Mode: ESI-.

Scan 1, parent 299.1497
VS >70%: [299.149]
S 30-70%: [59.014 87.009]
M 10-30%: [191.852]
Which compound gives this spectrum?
Main product ions: 87.009 C3H3O3-, 59.014 C2H3O2-. Tentative composition C15H23O6-. The spectrum may be mixed. Retention time: 536 s. Collision energy 30.

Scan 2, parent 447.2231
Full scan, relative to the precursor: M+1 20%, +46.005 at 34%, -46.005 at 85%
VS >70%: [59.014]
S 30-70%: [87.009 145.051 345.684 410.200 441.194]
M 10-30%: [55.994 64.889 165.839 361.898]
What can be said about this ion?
Main product ions: 145.051 C6H9O4-, 87.009 C3H3O3-, 59.014 C2H3O2-. Tentative composition C21H35O10-. Some main peaks are unassigned, so the spectrum may be mixed. Retention time: 537 s. Collision energy 30.

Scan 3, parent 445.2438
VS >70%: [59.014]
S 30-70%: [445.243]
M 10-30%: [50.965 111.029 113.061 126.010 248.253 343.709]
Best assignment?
Tentative composition C22H37O9-. A better scan would help confirm this. The spectrum may be mixed. Retention time: 537 s. Collision energy 30.

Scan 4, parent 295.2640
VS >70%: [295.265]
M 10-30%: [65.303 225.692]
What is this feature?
Tentative composition C19H35O2-. A better scan would help confirm this. The spectrum may be mixed. Retention time: 537 s. Collision energy 30.

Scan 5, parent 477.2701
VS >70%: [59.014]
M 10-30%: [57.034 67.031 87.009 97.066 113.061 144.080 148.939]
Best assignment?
Tentative composition C23H41O10-. Another ion of the same compound would help confirm this. The spectrum may be mixed. Retention time: 537 s. Collision energy 30.

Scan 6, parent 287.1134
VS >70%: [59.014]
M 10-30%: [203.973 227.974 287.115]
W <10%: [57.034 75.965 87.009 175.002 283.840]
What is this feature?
Assigned ions: 59.014 C2H3O2-, 57.034 C3H5O-. Tentative composition C13H19O7-. The spectrum may be mixed. Retention time: 538 s. Collision energy 30.

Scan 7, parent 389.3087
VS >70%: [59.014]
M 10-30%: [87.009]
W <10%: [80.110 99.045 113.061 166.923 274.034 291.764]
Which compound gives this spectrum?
Candidate ion formulas, none certain: C22H45O3S-, score 0.33. The spectrum may be mixed. Retention time: 538 s. Collision energy 30.

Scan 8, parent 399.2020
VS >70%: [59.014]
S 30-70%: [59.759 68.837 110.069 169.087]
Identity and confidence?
Peaks explained: 169.087 C9H13O3-, 59.014 C2H3O2-. Composition C20H31O8-; not identified further. The spectrum may be mixed. Retention time: 539 s. Collision energy 30.

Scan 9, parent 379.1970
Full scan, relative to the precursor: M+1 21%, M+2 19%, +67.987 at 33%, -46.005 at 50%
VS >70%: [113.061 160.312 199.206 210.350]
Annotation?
Tentative composition C17H31O9-. A better scan would help confirm this. Retention time: 539 s. Collision energy 30.

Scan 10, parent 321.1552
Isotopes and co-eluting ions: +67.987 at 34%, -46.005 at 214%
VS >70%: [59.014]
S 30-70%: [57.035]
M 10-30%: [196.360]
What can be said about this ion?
Main product ions: 59.014 C2H3O2-, 57.035 C3H5O-. Composition C14H25O8-; not identified further. Retention time: 539 s. Collision energy 30.

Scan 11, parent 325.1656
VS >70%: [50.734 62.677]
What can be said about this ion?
Tentative composition C17H25O6-. Another ion of the same compound would help confirm this. The spectrum may be mixed. Retention time: 539 s. Collision energy 30.

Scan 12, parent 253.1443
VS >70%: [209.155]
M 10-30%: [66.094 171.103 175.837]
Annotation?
Fragment formulas: 209.155 C13H21O2-, 171.103 C9H15O3-. Likely formula C14H22O4 ([M-H]-, ion C14H21O4-). The spectrum may be mixed. Retention time: 539 s. Collision energy 30.
Candidates for C14H22O4 [M-H]-, with the chance of each: C=C1C(=O)OC(CCCCCCCC)C1C(=O)O (0.26); 4-methyl-2-octyl-5-oxo-2H-furan-3-carboxylic acid, CCCCCCCCC1OC(=O)C(C)=C1C(=O)O (0.05); not listed (0.69)

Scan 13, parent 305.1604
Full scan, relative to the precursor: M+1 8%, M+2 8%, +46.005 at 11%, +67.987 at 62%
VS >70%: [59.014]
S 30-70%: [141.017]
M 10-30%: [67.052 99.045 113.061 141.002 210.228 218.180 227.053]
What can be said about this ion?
Tentative composition C14H25O7-. A better scan would help confirm this. Some main peaks are unassigned, so the spectrum may be mixed. Retention time: 540 s. Collision energy 30.

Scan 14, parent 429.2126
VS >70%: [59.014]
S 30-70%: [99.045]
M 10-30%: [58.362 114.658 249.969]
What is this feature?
Composition C21H33O9-; not identified further. A better scan would help confirm this. The spectrum may be mixed. Retention time: 540 s. Collision energy 30.

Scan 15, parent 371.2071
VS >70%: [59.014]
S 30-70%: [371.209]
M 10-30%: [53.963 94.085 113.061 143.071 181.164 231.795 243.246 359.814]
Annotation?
Fragments: 143.071 C7H11O3-, 59.014 C2H3O2-. Tentative composition C19H31O7-. The spectrum may be mixed. Retention time: 540 s. Collision energy 30.

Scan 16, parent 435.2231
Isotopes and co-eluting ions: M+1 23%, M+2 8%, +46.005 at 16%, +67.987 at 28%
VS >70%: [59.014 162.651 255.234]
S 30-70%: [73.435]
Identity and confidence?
Composition C20H35O10-; not identified further. A better scan would help confirm this. Retention time: 540 s. Collision energy 30.

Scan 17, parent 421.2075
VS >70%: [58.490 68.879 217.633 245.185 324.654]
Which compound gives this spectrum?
Tentative composition C19H33O10-. A better scan would help confirm this. Some main peaks are unassigned, so the spectrum may be mixed. The spectrum may be mixed. Retention time: 540 s. Collision energy 30.

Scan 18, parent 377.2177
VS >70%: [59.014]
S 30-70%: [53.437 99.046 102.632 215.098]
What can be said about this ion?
Peaks explained: 99.046 C5H7O2-, 59.014 C2H3O2-. Composition C18H33O8-; not identified further. The spectrum may be mixed. Retention time: 540 s. Collision energy 30.

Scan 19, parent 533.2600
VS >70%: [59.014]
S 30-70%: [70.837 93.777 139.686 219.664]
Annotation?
Tentative composition C25H41O12-. Another ion of the same compound would help confirm this. Some main peaks are unassigned, so the spectrum may be mixed. The spectrum may be mixed. Retention time: 540 s. Collision energy 30.

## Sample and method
Organism or sample type: Caenorhabditis elegans
Instrument: Thermo Orbitrap ID-X Tribrid
Study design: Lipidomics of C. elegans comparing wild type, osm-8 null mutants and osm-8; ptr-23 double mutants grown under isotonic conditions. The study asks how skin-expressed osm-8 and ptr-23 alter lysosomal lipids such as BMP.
Material: whole worms (day 1 adults)
Genotype: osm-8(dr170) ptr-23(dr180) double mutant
Method: negative mode lipidomics, C18
Medium: NGM plates with OP50, 51 mM NaCl
Time: day 1 adult
Data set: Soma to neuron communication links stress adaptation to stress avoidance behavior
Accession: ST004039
